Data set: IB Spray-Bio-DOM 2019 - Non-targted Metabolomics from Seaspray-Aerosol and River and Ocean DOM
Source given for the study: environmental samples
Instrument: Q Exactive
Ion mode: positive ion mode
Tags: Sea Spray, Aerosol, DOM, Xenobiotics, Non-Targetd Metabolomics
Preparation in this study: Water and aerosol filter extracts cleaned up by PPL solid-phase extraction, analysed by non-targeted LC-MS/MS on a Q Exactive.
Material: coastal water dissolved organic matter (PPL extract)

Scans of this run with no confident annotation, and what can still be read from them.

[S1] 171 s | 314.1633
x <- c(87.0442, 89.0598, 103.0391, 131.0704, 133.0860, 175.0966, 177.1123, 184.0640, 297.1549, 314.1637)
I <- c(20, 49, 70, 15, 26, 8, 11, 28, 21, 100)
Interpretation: Ion formula probably C12H28NO6S+.
Peak assignments: 314.1637: C12H28NO6S+ precursor; 184.0640: C5H14NO4S+ (C7H14O2 lost); 177.1123: C8H17O4+ (C4H11NO2S lost); 175.0966: C8H15O4+ (C4H13NO2S lost); 131.0704: C6H11O3+ (C6H17NO3S lost); 103.0391: C4H7O3+; 89.0598: C4H9O2+; 87.0442: C4H7O2+

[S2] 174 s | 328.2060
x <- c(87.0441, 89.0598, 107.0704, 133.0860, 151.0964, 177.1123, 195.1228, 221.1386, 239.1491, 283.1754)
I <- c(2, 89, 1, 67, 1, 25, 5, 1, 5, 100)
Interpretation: [M+H]+ of C14H30O8, probably heptaethylene glycol, OCCOCCOCCOCCOCCOCCOCCO. The selected precursor is its M+1 isotope peak.

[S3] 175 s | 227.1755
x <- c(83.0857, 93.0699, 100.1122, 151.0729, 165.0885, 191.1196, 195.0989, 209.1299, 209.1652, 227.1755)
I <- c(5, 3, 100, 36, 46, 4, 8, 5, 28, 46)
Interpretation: Ion formula probably C12H23N2O2+. A better scan would help confirm this.
Peak assignments: 227.1755: C12H23N2O2+ precursor; 209.1652: C12H21N2O+ (H2O lost); 100.1122: C6H14N+ (C6H9NO2 lost); 83.0857: C6H11+ (C6H12N2O2 lost)

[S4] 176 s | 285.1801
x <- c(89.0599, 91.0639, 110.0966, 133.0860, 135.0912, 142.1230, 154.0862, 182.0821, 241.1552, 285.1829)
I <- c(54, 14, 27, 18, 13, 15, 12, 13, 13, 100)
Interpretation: Fragments with one fitting formula: 154.0862 C8H12NO2+, 142.1230 C8H16NO+, 110.0966 C7H12N+, 89.0599 C4H9O2+. Possible markers: 89.0599 (polyethylene glycol unit). Formula candidates: C14H25N2O4+, score 0.48. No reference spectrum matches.

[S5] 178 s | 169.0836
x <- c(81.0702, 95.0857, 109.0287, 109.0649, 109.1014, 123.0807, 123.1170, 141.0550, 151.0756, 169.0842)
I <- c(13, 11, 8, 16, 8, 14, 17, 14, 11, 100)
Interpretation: Ion formula probably C7H14NaO3+.

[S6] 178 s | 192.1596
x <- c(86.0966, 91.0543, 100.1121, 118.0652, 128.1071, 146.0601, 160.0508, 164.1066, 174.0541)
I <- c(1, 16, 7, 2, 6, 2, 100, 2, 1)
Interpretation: Ion formula probably C9H22NO3+. This ion alone may not settle the call. Some main peaks are unassigned, so the spectrum may be mixed.

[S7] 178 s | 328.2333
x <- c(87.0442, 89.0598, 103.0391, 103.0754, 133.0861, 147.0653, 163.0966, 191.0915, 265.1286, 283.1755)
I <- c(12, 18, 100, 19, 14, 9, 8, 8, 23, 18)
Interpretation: Likely formula C14H30O7 ([M+NH4]+, ion C14H34NO7+).
Peak assignments: 283.1755: C12H27O7+ (C2H7N lost); 163.0966: C7H15O4+ (C7H19NO3 lost); 147.0653: C6H11O4+ (C8H23NO3 lost); 103.0754: C5H11O2+; 103.0391: C4H7O3+; 89.0598: C4H9O2+; 87.0442: C4H7O2+

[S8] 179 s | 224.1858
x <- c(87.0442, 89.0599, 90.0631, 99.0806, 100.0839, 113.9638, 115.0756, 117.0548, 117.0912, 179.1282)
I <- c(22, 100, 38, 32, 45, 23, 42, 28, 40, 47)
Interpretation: Likely formula C10H22O4 ([M+NH4]+, ion C10H26NO4+).
Peak assignments: 179.1282: C8H19O4+ (C2H7N lost); 117.0912: C6H13O2+ (C4H13NO2 lost); 117.0548: C5H9O3+ (C5H17NO lost); 115.0756: C6H11O2+ (C4H15NO2 lost); 99.0806: C6H11O+ (C4H15NO3 lost); 89.0599: C4H9O2+ (C6H17NO2 lost); 87.0442: C4H7O2+ (C6H19NO2 lost)

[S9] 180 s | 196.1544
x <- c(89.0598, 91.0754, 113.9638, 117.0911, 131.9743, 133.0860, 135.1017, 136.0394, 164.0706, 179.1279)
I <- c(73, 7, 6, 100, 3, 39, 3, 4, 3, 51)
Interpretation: [M+NH4]+ of C8H18O4, probably 2-[2-(2-Ethoxyethoxy)ethoxy]ethanol, CCOCCOCCOCCO.
Peak assignments: 179.1279: C8H19O4+ (NH3 lost); 117.0911: C6H13O2+ (C2H9NO2 lost); 91.0754: C4H11O2+ (C4H11NO2 lost); 89.0598: C4H9O2+ (C4H13NO2 lost)
Structure candidates for C8H18O4 [M+NH4]+, most likely first: 0.73 2-[2-(2-Ethoxyethoxy)ethoxy]ethanol, CCOCCOCCOCCO; 0.27 something else

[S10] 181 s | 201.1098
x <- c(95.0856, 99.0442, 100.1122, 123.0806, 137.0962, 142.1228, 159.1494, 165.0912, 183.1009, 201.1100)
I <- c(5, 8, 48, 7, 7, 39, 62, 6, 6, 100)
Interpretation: The ion is C8H18NaO4+. This ion alone may not settle the call. Some main peaks are unassigned, so the spectrum may be mixed.

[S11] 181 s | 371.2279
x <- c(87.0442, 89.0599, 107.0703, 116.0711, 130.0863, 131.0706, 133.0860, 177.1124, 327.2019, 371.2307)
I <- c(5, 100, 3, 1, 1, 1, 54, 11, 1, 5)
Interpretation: [M+H]+ of C16H34O9; best candidate, uncertain: Octaethylene glycol, OCCOCCOCCOCCOCCOCCOCCOCCO.
Peak assignments: 371.2307: C16H35O9+ precursor; 177.1124: C8H17O4+ (C8H18O5 lost); 89.0599: C4H9O2+; 87.0442: C4H7O2+
Structure candidates for C16H34O9 [M+H]+, most likely first: 0.70 Octaethylene glycol, OCCOCCOCCOCCOCCOCCOCCOCCO; 0.30 something else

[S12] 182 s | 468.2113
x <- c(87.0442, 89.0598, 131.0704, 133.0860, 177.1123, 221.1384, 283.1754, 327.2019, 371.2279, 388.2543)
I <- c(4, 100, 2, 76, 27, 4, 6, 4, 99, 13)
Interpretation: [M+NH4]+ of C16H34O12S; best candidate, uncertain: O=S(=O)(O)OCCOCCOCCOCCOCCOCCOCCOCCO.
Peak assignments: 371.2279: C16H35O9+ (H3NO3S lost); 327.2019: C14H31O8+ (C2H7NO4S lost); 283.1754: C12H27O7+ (C4H11NO5S lost); 177.1123: C8H17O4+; 89.0598: C4H9O2+
Structure candidates for C16H34O12S [M+NH4]+, most likely first: 0.66 O=S(=O)(O)OCCOCCOCCOCCOCCOCCOCCOCCO; 0.34 something else

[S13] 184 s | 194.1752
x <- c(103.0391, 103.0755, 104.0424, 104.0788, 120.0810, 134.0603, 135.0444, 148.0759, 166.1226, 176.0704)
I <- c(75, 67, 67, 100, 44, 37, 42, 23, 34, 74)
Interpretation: Formula: undetermined. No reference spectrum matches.

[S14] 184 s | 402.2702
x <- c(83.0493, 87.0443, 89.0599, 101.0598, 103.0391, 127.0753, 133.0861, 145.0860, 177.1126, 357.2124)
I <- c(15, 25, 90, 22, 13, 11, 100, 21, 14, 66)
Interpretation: Likely formula C17H36O9 ([M+NH4]+, ion C17H40NO9+).
Peak assignments: 357.2124: C15H33O9+ (C2H7N lost); 177.1126: C8H17O4+; 145.0860: C7H13O3+; 127.0753: C7H11O2+; 103.0391: C4H7O3+; 101.0598: C5H9O2+; 89.0599: C4H9O2+; 87.0443: C4H7O2+; 83.0493: C5H7O+

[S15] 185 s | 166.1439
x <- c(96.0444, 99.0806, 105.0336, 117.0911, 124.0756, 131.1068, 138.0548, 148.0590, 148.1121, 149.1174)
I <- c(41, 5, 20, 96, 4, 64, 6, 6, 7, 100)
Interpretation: Likely formula C7H16O3 ([M+NH4]+, ion C7H20NO3+). A better scan would help confirm this.
Peak assignments: 149.1174: C7H17O3+ (NH3 lost); 131.1068: C7H15O2+ (H2O + NH3 lost); 117.0911: C6H13O2+ (CH7NO lost); 99.0806: C6H11O+ (CH9NO2 lost)
